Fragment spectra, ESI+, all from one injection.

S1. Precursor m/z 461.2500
57.930 2
69.070 2 C5H9+
81.034 2 C5H5O+
81.070 2 C6H9+
95.085 2 C7H11+
222.243 1
251.775 2
288.267 2
316.262 13
461.251 100 C24H38NaO7+ precursor
Best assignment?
Ion formula probably C24H38NaO7+. This ion alone may not settle the call. Confidence 0.70. Eluted at 5.2 min.

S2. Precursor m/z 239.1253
57.070 11 C4H9+
67.055 11 C5H7+
69.070 13 C5H9+
74.931 12
81.070 47 C6H9+
89.060 12 C4H9O2+
95.086 33 C7H11+
99.044 11 C5H7O2+
107.086 11 C8H11+
109.101 12 C8H13+
115.957 18
123.080 11 C8H11O+
125.096 11 C8H13O+
147.117 10 C11H15+ loss of H5NaO4
161.133 19
193.159 24
221.153 30
239.126 100 C11H20NaO4+ precursor
What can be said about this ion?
C11H20NaO4+; most likely C11H20O4 as [M+Na]+. No structure assigned. Confidence 0.86. Eluted at 5.2 min.

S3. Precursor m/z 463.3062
59.962 6
69.034 10 C4H5O+
121.102 7 C9H13+
129.054 9 C6H9O3+
253.194 41 C19H25+
271.205 67 C19H27O+
289.216 34 C19H29O2+
315.007 9
316.263 100
317.268 55 C18H37O4+
Annotation?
C27H43O6+; most likely C27H42O6 as [M+H]+. No structure assigned. Class: Steroids and steroid derivatives. Confidence 0.88. Eluted at 5.2 min.

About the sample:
Organism: Mus musculus
Mass spectrometer: Q Exactive
Health: healthy
Strain: C57BL/6N
Treatment: control (no sleep deprivation)
Material: serum
Extract: methanol-water (4:1)
Method: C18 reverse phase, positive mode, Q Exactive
Data set: ONR Primary - plasma
